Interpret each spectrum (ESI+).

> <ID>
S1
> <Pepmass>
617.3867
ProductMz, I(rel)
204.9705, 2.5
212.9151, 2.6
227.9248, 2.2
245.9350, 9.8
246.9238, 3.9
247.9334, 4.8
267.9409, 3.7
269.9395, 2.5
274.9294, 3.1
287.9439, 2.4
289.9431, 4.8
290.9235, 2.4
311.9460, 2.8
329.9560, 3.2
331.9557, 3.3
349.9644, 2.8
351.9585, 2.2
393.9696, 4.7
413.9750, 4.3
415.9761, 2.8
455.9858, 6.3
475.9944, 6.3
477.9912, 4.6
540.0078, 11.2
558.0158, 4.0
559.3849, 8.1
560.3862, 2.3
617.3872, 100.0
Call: Ion formula probably C30H58NaO11+. A better scan would help confirm this. RT 412 s.

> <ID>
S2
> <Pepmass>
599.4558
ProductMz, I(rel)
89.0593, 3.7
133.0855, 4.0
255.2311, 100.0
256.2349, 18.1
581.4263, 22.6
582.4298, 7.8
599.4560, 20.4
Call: Ion formula probably C31H65O10+. What was isolated is the M+2 isotope of that ion. Estimated probability 0.58. RT 413 s.

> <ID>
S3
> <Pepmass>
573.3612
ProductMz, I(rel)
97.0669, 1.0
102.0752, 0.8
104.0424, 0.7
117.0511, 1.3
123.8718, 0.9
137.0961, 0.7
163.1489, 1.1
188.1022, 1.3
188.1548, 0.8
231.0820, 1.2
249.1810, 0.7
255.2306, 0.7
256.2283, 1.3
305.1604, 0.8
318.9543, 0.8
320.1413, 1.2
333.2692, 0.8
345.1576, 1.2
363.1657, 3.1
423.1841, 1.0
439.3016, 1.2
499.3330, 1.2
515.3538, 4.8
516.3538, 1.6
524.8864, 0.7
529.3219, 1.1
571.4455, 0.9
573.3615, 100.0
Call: Ion formula probably C28H54NaO10+. A better scan would help confirm this. RT 414 s.

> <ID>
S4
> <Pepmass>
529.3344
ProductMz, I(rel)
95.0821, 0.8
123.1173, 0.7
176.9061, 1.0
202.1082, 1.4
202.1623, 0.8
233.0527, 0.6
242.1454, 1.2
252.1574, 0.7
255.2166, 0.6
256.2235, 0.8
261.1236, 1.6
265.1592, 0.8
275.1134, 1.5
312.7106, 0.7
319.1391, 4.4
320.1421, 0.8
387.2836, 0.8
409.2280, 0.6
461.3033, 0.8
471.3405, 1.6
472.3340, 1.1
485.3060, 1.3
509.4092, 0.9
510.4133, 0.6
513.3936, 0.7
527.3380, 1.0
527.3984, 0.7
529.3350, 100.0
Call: The ion is C26H50NaO9+. A better scan would help confirm this. RT 414 s.

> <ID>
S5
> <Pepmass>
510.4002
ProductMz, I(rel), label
255.2313, 100.0, C16H31O2+
256.2346, 17.7, 
493.3743, 16.2, 
494.3741, 5.6, 
510.3991, 9.9, C26H56NO8+ (precursor)
Call: [M+NH4]+ of C26H52O8; a weak lead is CCCCCCCCCCCCCC(=O)OCCOCCOCCOCCOCCOCCO or something close to it. Class: Fatty Acyls. Estimated probability 0.60. RT 416 s.
Ranked candidates for C26H52O8 [M+NH4]+: CCCCCCCCCCCCCC(=O)OCCOCCOCCOCCOCCOCCO, p=60%; something else, p=40%

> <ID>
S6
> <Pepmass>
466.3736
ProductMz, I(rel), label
255.2311, 100.0, C16H31O2+
256.2342, 19.4, 
449.3460, 18.5, C24H49O7+ (loss of NH3)
450.3494, 4.2, 
466.3719, 3.2, C24H52NO7+ (precursor)
Call: [M+NH4]+ of C24H48O7; a weak lead is CCCCCCCCCCCCCC(=O)OCCOCCOCCOCCOCCO or something close to it. Class: Fatty Acyls. Estimated probability 0.67. RT 416 s.
Ranked candidates for C24H48O7 [M+NH4]+: CCCCCCCCCCCCCC(=O)OCCOCCOCCOCCOCCO, p=67%; something else, p=33%

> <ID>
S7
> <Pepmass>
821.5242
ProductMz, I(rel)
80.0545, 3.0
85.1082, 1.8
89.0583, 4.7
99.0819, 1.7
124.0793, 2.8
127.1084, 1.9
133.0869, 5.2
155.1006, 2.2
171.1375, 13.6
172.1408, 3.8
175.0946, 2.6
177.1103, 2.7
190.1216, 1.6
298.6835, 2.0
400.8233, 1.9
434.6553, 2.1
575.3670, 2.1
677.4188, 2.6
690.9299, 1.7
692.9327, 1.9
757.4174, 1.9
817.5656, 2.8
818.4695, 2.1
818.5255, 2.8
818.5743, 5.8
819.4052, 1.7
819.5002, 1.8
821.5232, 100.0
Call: Ion formula probably C40H78NaO15+. A better scan would help confirm this. RT 418 s.

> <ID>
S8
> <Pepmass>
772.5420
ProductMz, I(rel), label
89.0587, 4.4, C4H9O2+
133.0855, 7.0, C6H13O3+
171.1368, 100.0, C10H19O2+
172.1388, 12.1, 
199.1313, 5.2, C11H19O3+
215.1280, 3.0, 
303.2164, 7.0, C16H31O5+
633.3859, 5.7, 
641.6287, 3.5, 
769.4170, 3.1, 
772.5400, 55.7, C38H78NO14+ (precursor)
Call: Tentatively CCCCCCCC(=O)OCCOCCOCCOCCOCCOCCOCCOCCOCCOCCOCCOC(=O)CCCCCCC (C38H74O14, [M+NH4]+). Class: Glycerolipids. Estimated probability 0.68. RT 419 s.
Ranked candidates for C38H74O14 [M+NH4]+: CCCCCCCC(=O)OCCOCCOCCOCCOCCOCCOCCOCCOCCOCCOCCOC(=O)CCCCCCC, p=68%; CCCCCCCC(=O)OCCOCCOCCOCCOCCOCCOCCOCCOCCOCCOCCOC(=O)C(CC)CCCC, p=6%; CCCCC(CC)C(=O)OCCOCCOCCOCCOCCOCCOCCOCCOCCOCCOCCOC(=O)C(CC)CCCC, p=4%; something else, p=22%

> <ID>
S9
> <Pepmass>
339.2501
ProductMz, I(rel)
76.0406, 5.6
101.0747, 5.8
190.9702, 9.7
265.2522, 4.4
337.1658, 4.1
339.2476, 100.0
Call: Ion formula probably C18H36NaO4+. RT 420 s.

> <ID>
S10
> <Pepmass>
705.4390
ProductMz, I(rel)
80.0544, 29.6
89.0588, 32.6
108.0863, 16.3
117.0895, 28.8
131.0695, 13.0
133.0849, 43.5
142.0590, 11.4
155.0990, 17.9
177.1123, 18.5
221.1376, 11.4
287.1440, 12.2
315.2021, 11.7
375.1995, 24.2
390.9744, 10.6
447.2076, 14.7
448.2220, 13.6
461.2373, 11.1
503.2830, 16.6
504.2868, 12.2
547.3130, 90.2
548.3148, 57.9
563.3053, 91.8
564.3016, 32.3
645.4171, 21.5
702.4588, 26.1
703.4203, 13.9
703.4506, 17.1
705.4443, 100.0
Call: Mass differences fit C2H4O2 to 645.4171. By mass alone: 89.0588 C4H9O2+. Often a marker: 89.0588 (polyethylene glycol unit); isomers are possible. RT 420 s.

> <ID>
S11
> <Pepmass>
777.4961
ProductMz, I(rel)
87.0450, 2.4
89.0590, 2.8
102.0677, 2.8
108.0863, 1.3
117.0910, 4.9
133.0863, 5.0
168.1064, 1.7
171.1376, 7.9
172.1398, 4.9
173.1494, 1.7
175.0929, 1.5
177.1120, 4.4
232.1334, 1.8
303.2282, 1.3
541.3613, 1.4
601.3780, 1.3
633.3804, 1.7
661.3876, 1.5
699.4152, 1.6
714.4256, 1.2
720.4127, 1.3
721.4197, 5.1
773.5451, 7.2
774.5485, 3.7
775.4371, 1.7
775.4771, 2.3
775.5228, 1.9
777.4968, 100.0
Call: Ion formula probably C38H74NaO14+. A better scan would help confirm this. RT 420 s.

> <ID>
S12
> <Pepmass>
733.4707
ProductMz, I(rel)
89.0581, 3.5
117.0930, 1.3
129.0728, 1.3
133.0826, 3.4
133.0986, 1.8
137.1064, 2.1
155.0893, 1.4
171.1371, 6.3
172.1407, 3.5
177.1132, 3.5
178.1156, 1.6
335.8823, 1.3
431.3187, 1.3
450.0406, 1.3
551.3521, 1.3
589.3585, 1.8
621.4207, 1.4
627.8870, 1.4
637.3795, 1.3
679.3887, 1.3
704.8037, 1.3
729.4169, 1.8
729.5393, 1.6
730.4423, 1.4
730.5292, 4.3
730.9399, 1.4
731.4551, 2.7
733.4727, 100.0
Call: By mass alone: 137.1064 C8H13N2+. RT 420 s.

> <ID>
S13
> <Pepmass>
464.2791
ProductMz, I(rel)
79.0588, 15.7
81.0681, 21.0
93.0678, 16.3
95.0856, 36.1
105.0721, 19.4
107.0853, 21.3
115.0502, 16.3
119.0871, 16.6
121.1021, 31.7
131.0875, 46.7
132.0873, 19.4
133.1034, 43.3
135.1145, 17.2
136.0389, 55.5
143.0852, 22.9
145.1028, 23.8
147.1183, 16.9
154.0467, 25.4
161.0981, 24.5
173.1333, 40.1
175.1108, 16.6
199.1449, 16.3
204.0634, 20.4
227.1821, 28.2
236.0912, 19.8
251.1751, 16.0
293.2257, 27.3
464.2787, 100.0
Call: Ion formula probably C29H38NO4+. RT 421 s.

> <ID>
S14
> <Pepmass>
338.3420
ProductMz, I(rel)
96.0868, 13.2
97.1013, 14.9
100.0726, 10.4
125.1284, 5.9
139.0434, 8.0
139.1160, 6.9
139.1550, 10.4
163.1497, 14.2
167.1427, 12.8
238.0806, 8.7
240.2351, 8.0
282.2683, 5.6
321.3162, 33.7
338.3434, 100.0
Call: By mass alone: 167.1427 C11H19O+, 97.1013 C7H13+. RT 425 s.

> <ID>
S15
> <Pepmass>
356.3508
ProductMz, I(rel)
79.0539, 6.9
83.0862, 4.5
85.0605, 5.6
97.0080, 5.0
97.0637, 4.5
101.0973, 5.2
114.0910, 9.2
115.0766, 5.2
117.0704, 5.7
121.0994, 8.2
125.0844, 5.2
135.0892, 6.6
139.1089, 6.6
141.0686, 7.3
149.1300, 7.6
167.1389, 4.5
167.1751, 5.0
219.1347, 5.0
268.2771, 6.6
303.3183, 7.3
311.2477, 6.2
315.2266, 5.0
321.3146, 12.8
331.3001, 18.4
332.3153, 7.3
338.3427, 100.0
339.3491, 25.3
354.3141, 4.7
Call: Ion formula probably C22H46NO2+. RT 425 s.

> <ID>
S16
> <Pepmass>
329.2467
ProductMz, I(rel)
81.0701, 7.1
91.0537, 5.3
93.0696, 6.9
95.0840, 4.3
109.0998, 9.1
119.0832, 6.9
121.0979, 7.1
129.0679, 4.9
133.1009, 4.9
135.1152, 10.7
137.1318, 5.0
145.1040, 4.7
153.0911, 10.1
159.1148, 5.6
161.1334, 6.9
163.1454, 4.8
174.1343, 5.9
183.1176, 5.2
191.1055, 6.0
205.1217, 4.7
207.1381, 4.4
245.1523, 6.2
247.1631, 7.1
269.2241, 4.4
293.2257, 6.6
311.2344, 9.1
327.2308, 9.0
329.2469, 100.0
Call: The ion is C22H33O2+. RT 427 s.

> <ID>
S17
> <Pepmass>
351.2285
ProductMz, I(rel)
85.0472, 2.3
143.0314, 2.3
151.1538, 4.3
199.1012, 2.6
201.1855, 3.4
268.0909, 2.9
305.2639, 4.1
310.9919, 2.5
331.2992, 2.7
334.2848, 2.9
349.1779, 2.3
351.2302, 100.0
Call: Ion formula probably C22H32NaO2+. This ion alone may not settle the call. RT 427 s.

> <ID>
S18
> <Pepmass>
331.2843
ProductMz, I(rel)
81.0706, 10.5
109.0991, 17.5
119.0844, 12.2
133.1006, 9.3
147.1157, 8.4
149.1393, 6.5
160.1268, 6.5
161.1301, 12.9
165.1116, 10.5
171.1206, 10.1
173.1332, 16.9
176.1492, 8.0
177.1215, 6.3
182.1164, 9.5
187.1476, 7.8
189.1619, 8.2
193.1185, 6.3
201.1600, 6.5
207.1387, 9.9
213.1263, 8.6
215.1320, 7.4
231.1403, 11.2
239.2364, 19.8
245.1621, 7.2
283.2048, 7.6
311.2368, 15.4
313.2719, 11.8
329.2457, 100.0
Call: Ion formula probably C19H39O4+. Some main peaks are unassigned, so the spectrum may be mixed. RT 429 s.

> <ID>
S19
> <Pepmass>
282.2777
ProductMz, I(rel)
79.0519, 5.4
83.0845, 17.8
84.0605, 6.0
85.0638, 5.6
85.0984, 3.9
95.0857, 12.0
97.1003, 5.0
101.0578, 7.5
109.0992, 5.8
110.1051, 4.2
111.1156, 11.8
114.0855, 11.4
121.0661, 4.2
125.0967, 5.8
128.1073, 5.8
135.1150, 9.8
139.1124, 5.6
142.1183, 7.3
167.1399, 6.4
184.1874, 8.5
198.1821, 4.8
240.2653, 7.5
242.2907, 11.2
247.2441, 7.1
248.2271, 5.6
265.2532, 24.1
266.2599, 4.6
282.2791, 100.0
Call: The ion is C18H36NO+. RT 431 s.

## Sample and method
Organism: Homo sapiens
MS platform: maXis
Preparation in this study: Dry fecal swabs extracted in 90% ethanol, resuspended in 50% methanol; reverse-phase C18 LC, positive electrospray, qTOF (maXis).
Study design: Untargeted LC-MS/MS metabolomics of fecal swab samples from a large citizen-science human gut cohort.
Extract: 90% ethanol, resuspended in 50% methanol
Clinical group: unhealthy (not otherwise specified)
Material: feces
Data set: AmericanGut3K dataset
